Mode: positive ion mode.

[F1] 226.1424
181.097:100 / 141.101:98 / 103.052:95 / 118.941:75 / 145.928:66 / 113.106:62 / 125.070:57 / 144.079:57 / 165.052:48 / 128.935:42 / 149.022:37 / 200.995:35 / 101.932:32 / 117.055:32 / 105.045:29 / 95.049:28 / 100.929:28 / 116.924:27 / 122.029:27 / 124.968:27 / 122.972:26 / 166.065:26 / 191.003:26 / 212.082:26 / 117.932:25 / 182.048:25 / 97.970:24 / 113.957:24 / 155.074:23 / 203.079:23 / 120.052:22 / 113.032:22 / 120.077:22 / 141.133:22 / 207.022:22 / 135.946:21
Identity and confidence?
Tentative composition C12H20NO3+. Much of the strong signal is not assigned to this ion. RT = 1.7 min

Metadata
Organism or sample type: Xenorhabdus
MS platform: impact
Preparation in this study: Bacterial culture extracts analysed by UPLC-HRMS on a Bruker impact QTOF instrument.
Study: Xenorhabdus Photorhabdus GoetheUni
